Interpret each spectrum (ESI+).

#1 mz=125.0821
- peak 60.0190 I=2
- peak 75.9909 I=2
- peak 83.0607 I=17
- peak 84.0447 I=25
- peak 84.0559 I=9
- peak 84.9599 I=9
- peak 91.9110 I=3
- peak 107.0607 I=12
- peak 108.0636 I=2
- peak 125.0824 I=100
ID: Best ion formula, uncertain: C5H9N4+. tR 8.3 min.

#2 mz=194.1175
- peak 58.0657 I=15 (C3H8N+ loss of C8H8O2)
- peak 70.9586 I=1
- peak 107.0494 I=1
- peak 111.9685 I=10
- peak 111.9846 I=2
- peak 112.9669 I=6
- peak 129.9790 I=5
- peak 130.9667 I=2
- peak 135.0442 I=57 (C8H7O2+ loss of C3H9N)
- peak 148.9773 I=6
- peak 194.1177 I=100 (C11H16NO2+ (precursor))
ID: Likely formula C11H16NO2 ([M]+, ion C11H16NO2+). tR 8.3 min.
Candidates for C11H16NO2 [M]+, with the chance of each: (4-carboxyphenyl)methyl-trimethylazanium, C[N+](C)(C)Cc1ccc(C(=O)O)cc1: 0.53 | other: 0.47

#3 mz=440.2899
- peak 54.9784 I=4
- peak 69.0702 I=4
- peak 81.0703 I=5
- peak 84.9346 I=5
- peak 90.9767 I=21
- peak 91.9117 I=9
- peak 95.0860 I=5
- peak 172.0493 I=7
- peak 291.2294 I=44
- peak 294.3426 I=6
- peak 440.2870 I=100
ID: Low-mass fragments fit 95.0860 C7H11+, 81.0703 C6H9+, 69.0702 C5H9+. Formula: undetermined. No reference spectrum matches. tR 8.4 min.

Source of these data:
Source: Rattus norvegicus
Instrument: Q Exactive
Preparation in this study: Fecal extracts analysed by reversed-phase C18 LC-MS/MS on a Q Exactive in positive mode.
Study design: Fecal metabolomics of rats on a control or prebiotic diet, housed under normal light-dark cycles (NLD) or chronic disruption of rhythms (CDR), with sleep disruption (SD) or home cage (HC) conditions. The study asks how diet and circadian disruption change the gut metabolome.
Treatment: prebiotic diet
Material: feces
Setting: chronic disruption of rhythms
Study: ONR Primary - Rat - fecal
Accession: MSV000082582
